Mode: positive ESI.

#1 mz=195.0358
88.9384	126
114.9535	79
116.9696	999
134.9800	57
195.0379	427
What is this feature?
Likely inorganic or metal-containing ion. Confidence 0.80. Observed at 7.2 min.

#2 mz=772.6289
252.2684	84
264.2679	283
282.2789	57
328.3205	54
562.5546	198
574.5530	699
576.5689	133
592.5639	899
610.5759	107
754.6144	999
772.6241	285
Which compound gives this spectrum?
Composition C44H86NO9+; not identified further. Confidence 1.00. Observed at 7.2 min.
Assigned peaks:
- 772.6241 = C44H86NO9+ (precursor)
- 610.5759 = C38H76NO4+
- 592.5639 = C38H74NO3+
- 576.5689 = C38H74NO2+
- 574.5530 = C38H72NO2+
- 562.5546 = C37H72NO2+
- 328.3205 = C20H42NO2+
- 282.2789 = C18H36NO+
- 264.2679 = C18H34N+
- 252.2684 = C17H34N+

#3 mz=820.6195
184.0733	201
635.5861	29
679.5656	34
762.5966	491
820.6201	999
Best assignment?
Likely the lipid PC O-40:6 (C48H86NO7P, [M+H]+). Confidence 0.83. Observed at 7.4 min.
Assigned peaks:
- 820.6201 = C48H87NO7P+ (precursor)
- 762.5966 = C46H83O6P+•
- 184.0733 = C5H15NO4P+

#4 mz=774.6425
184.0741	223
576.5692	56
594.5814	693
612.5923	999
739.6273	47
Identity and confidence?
Likely the lipid HexCer 38:0;O3 (C44H87NO9, [M+H]+). Confidence 0.74. Observed at 7.5 min.
Assigned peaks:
- 612.5923 = C38H78NO4+
- 594.5814 = C38H76NO3+
- 576.5692 = C38H74NO2+
- 184.0741 = C9H12O4+•

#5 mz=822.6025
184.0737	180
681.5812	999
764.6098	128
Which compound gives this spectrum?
Composition C47H85NO8P+; not identified further. Observed at 7.5 min.

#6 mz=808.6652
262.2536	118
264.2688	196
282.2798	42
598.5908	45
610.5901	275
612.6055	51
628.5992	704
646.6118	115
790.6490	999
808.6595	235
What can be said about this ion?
Composition C48H90NO8+; not identified further. Likely class: Sphingolipids. Confidence 1.00. Observed at 7.5 min.
Assigned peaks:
- 808.6595 = C48H90NO8+ (precursor)
- 646.6118 = C42H80NO3+
- 282.2798 = C18H36NO+
- 264.2688 = C18H34N+
- 262.2536 = C18H32N+

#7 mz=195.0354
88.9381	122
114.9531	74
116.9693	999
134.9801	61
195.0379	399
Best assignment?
Likely inorganic or metal-containing ion. Confidence 0.80. Observed at 7.6 min.

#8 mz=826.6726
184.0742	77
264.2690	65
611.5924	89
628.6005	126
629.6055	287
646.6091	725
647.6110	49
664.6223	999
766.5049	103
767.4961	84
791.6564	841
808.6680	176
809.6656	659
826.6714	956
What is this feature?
A weak lead: HexCer 42:2;O3, C48H91NO9, [M+H]+. Confidence 0.60. Observed at 7.7 min.
Assigned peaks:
- 826.6714 = C48H92NO9+ (precursor)
- 808.6680 = C48H90NO8+ (H2O lost)
- 664.6223 = C42H82NO4+
- 646.6091 = C46H78O+•
- 264.2690 = C18H34N+

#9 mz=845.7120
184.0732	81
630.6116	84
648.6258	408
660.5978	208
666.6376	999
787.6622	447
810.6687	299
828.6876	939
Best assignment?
A weak lead: HexCer 42:1;O3, C48H93NO9, [M+NH4]+. A better scan would help confirm this. Confidence 0.54. Observed at 7.7 min.
Assigned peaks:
- 787.6622 = C46H91O9+ (C2H6N2 lost)
- 666.6376 = C42H84NO4+
- 648.6258 = C42H82NO3+

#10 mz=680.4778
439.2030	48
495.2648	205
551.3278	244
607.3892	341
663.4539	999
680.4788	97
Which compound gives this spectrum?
Likely Tris(2,4-di-tert-butylphenyl)phosphate, CC(C)(C)c1ccc(OP(=O)(Oc2ccc(C(C)(C)C)cc2C(C)(C)C)Oc2ccc(C(C)(C)C)cc2C(C)(C)C)c(C(C)(C)C)c1 (C42H63O4P, [M+NH4]+). Likely class: Organic phosphoric acids and derivatives. Confidence 0.73. Observed at 7.7 min.
Assigned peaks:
- 680.4788 = C42H67NO4P+ (precursor)
- 663.4539 = C42H64O4P+ (NH3 lost)
- 607.3892 = C38H56O4P+ (C4H11N lost)
- 551.3278 = C34H48O4P+
- 495.2648 = C30H40O4P+
- 439.2030 = C26H32O4P+
Candidates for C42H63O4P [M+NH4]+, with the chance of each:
- Tris(2,4-di-tert-butylphenyl)phosphate, CC(C)(C)c1ccc(OP(=O)(Oc2ccc(C(C)(C)C)cc2C(C)(C)C)Oc2ccc(C(C)(C)C)cc2C(C)(C)C)c(C(C)(C)C)c1 (73%)
- tris(3,5-ditert-butylphenyl) phosphate, CC(C)(C)c1cc(OP(=O)(Oc2cc(C(C)(C)C)cc(C(C)(C)C)c2)Oc2cc(C(C)(C)C)cc(C(C)(C)C)c2)cc(C(C)(C)C)c1 (4%)
- something else (23%)

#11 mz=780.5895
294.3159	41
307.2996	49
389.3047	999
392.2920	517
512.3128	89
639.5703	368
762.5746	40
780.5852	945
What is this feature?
A weak lead: PE O-40:5, C45H82NO7P, [M+H]+. Confidence 0.52. Observed at 7.8 min.
Assigned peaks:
- 780.5852 = C45H83NO7P+ (precursor)
- 639.5703 = C43H75O3+
- 512.3128 = C27H47NO6P+
- 392.2920 = C20H43NO4P+
- 389.3047 = C25H41O3+
- 307.2996 = C21H39O+
- 294.3159 = C20H40N+

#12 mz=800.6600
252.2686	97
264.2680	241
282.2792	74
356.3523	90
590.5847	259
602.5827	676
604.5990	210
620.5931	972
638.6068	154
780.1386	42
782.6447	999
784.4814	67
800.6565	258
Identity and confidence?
Composition C46H90NO9+; not identified further. Likely class: Fatty Acyls. Confidence 1.00. Observed at 7.8 min.
Assigned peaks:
- 800.6565 = C46H90NO9+ (precursor)
- 638.6068 = C40H80NO4+
- 620.5931 = C44H76O+•
- 604.5990 = C44H76+•
- 602.5827 = C44H74+•
- 590.5847 = C39H76NO2+
- 356.3523 = C22H46NO2+
- 282.2792 = C18H36NO+
- 264.2680 = C18H34N+
- 252.2686 = C17H34N+

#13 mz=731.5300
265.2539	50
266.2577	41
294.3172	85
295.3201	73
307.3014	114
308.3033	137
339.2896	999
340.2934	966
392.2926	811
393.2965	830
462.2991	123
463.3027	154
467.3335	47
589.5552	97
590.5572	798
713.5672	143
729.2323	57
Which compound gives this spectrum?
A weak lead: PE 34:3, C39H72NO8P, [M+NH4]+. Observed at 7.8 min.

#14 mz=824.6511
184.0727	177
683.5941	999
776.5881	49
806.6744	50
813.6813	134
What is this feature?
C48H91NO7P+; most likely C48H90NO7P as [M+H]+. No structure assigned. Confidence 0.80. Observed at 7.9 min.
Assigned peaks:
- 184.0727 = C5H15NO4P+

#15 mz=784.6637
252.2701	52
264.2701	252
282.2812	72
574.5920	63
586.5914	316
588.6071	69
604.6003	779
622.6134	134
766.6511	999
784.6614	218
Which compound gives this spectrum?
Composition C46H90NO8+; not identified further. Confidence 1.00. Observed at 7.9 min.
Assigned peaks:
- 784.6614 = C46H90NO8+ (precursor)
- 622.6134 = C40H80NO3+
- 604.6003 = C40H78NO2+
- 588.6071 = C40H78NO+
- 586.5914 = C40H76NO+
- 574.5920 = C39H76NO+
- 282.2812 = C18H36NO+
- 264.2701 = C18H34N+
- 252.2701 = C17H34N+

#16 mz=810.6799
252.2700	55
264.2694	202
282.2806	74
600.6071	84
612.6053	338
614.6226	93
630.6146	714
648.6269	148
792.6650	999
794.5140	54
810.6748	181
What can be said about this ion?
Composition C48H92NO8+; not identified further. Likely class: Sphingolipids. Confidence 1.00. Observed at 7.9 min.
Assigned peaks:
- 810.6748 = C48H92NO8+ (precursor)
- 648.6269 = C42H82NO3+
- 630.6146 = C46H78+•
- 614.6226 = C42H80NO+
- 600.6071 = C41H78NO+
- 282.2806 = C18H36NO+
- 264.2694 = C18H34N+
- 252.2700 = C17H34N+

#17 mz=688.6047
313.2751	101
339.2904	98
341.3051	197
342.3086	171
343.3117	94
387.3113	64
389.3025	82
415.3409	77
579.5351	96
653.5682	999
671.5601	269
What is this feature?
C40H82NO7+; most likely C40H78O7 as [M+NH4]+. No structure assigned. Confidence 0.74. Observed at 8.0 min.
Assigned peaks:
- 653.5682 = C40H77O6+ (H2O + NH3 lost)
- 579.5351 = C37H71O4+
- 415.3409 = C24H47O5+
- 387.3113 = C22H43O5+
- 341.3051 = C21H41O3+
- 339.2904 = C21H39O3+
- 313.2751 = C19H37O3+
Candidates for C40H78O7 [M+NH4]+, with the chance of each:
- CCCCCCCCCCCCCCCCCC(=O)OCC(COC(=O)CCCCCCCCCCCCCCC)OCC(O)CO (11%)
- CCCCCCCCCCCCCCCCCC(=O)OCC(CO)OC(CO)COC(=O)CCCCCCCCCCCCCCC (3%)
- something else (86%)

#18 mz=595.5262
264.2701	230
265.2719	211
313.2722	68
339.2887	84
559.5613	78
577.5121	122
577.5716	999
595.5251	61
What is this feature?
Ion formula probably C37H71O5+. Much of the strong signal is not assigned to this ion. Observed at 8.1 min.

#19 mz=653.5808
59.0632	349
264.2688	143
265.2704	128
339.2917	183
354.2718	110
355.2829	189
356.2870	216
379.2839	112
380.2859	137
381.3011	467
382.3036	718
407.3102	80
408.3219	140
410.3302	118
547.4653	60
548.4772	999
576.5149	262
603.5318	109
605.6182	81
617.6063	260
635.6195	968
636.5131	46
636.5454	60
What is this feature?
Composition C39H77N2O5+; not identified further. This ion alone may not settle the call. Observed at 8.1 min.

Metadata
Organism or sample type: Mus musculus
Time: 36 weeks of age
Material: sciatic nerve
Method: QTOF positive mode
Strain: BL6 (C57BL/6J)
Genotype: db/+ heterozygote
Treatment: control diet
Study: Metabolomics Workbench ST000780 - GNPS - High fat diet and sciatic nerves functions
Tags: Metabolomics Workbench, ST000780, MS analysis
